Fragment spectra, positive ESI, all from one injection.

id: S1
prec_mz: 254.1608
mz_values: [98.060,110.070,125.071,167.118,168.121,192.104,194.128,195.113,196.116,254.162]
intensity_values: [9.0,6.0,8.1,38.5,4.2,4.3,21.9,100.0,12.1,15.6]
ion: ["C5H8NO+","C5H8N3+","C6H9N2O+","C9H15N2O+ (C2H5N3O lost)",null,null,"C10H16N3O+ (CH4N2O lost)","C10H15N2O2+ (CH5N3 lost)",null,"C11H20N5O2+ (precursor)"]
ID: [M+H]+ of C11H19N5O2; a weak lead is Verpacamide A, NC(N)=NCCCC1NC(=O)C2CCCN2C1=O or something close to it. Class: Carboxylic acids and derivatives. tR 1.3 min.
Possible structures for C11H19N5O2 [M+H]+ (probability): Verpacamide A, NC(N)=NCCCC1NC(=O)C2CCCN2C1=O, p=58%; other, p=42%

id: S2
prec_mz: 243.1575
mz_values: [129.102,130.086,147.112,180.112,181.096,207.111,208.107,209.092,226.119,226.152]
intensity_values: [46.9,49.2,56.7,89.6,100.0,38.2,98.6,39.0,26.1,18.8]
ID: No annotation. tR 1.1 min.

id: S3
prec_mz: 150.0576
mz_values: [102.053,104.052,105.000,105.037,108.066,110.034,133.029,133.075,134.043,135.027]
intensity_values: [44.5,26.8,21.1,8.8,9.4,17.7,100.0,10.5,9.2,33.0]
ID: The ion is C5H12NO2S+. A better scan would help confirm this. tR 1.3 min.

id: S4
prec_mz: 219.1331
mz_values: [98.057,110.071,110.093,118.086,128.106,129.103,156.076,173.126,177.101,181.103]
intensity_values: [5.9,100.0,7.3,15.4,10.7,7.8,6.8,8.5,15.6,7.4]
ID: Best ion formula, uncertain: C9H19N2O4+. A better scan would help confirm this. Much of the strong signal is not assigned to this ion. tR 1.2 min.

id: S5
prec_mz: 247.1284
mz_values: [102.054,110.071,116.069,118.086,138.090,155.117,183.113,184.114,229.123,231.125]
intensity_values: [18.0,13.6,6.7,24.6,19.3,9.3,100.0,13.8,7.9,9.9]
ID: Best ion formula, uncertain: C10H19N2O5+. A better scan would help confirm this. tR 1.3 min.

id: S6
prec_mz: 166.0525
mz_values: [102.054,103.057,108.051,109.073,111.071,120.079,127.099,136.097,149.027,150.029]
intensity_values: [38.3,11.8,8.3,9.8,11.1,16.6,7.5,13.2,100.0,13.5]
ion: ["C4H8NO2+ (CH4OS lost)",null,null,null,null,null,null,null,"C5H9O3S+ (NH3 lost)",null]
ID: Best ion formula, uncertain: C5H12NO3S+. The call may need more than this one scan. tR 1.1 min.
Possible structures for C5H11NO3S [M+H]+ (probability): Methionine sulfoxide, C[S+]([O-])CCC(N)C(=O)O, p=38%; other, p=62%

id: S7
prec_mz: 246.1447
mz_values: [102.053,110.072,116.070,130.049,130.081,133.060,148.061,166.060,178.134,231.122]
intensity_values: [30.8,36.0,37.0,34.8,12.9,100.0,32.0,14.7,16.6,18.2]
ion: [null,"C5H8N3+","C5H10NO2+","C5H8NO3+",null,"C4H9N2O3+",null,"C7H8N3O2+ (C3H12O2 lost)",null,null]
ID: Best ion formula, uncertain: C10H20N3O4+. tR 1.2 min.

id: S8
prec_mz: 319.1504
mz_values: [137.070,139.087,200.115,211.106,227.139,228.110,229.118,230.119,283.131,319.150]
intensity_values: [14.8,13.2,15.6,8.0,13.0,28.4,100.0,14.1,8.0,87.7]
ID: Candidate ion formulas, none certain: C13H23N2O7+ 0.14; C14H19N6O3+ 0.11. Precursor loses C6H12O6 to 139.087. Low-mass fragments fit 137.070 C7H9N2O+. tR 1.0 min.

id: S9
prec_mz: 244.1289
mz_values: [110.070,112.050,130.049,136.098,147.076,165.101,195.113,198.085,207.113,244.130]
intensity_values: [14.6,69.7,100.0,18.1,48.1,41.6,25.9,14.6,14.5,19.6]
ion: ["C5H8N3+","C4H6N3O+","C5H8NO3+",null,"C5H11N2O3+ (C5H7NO lost)","C9H13N2O+ (CH5NO3 lost)",null,null,null,"C10H18N3O4+ (precursor)"]
ID: [M+H]+ of C10H17N3O4; a weak lead is Pro-Gln, NC(=O)CCC(NC(=O)C1CCCN1)C(=O)O or something close to it. tR 1.0 min.
Possible structures for C10H17N3O4 [M+H]+ (probability): Pro-Gln, NC(=O)CCC(NC(=O)C1CCCN1)C(=O)O, p=62%; other, p=38%

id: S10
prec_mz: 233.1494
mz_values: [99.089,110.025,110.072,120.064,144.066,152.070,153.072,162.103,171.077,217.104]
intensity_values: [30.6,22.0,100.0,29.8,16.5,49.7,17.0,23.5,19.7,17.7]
ion: [null,null,null,"C4H10NO3+","C6H10NO3+ (C4H11NO lost)","C8H10NO2+ (C2H11NO2 lost)",null,null,null,null]
ID: Best ion formula, uncertain: C10H21N2O4+. tR 1.3 min.

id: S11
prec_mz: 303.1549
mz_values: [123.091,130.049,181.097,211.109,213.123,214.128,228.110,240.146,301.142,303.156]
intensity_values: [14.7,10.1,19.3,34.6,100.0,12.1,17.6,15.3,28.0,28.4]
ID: Precursor loses C6H12O6 to 123.091. Low-mass fragments fit 130.049 C5H8NO3+, 123.091 C7H11N2+. tR 1.0 min.

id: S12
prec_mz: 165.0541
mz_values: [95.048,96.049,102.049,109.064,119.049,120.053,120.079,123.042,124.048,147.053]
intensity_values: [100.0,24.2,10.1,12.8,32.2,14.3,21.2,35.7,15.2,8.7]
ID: Precursor loses C2H2O to 123.042, CH2O2 to 119.049. tR 1.4 min.

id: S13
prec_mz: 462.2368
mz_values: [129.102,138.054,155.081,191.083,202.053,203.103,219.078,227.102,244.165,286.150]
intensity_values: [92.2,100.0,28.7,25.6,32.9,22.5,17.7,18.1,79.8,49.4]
ion: ["C6H13N2O+","C7H8NO2+","C7H11N2O2+","C7H15N2O2S+",null,null,"C8H15N2O3S+","C10H15N2O4+","C11H22N3O3+","C11H20N5O4+"]
ID: Ion C19H36N5O6S+, likely [M+H]+ of C19H35N5O6S; structure open. Class: Polypeptides. tR 1.1 min.

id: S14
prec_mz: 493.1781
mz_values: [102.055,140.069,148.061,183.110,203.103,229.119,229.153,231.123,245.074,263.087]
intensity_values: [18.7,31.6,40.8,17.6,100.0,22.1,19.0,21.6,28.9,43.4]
ion: ["C4H8NO2+","C5H8N4O+•",null,null,"C8H15N2O4+","C13H15N3O+•","C11H21N2O3+","C12H15N4O+",null,"C9H15N2O7+"]
ID: Ion C18H29N4O12+, likely [M+H]+ of C18H28N4O12; structure open. A better scan would help confirm this. tR 1.4 min.

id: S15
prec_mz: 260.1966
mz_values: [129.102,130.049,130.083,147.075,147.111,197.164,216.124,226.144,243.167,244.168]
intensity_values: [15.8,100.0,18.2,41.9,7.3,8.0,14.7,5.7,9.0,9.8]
ion: ["C6H13N2O+","C5H8NO3+",null,"C5H11N2O3+",null,"C11H21N2O+ (CH5NO2 lost)",null,null,null,null]
ID: Best ion formula, uncertain: C12H26N3O3+. A better scan would help confirm this. tR 1.2 min.

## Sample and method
Organism or sample type: Staphylococcus aureus
Instrument: maXis
Extract: methanol-water (4:1)
Treatment: monoculture
Material: culture supernatant
Medium: BHI broth, anaerobic
Time: day 9
Strain: JE2
Project: C.acnes and S.aureus BHI coculture
Keywords: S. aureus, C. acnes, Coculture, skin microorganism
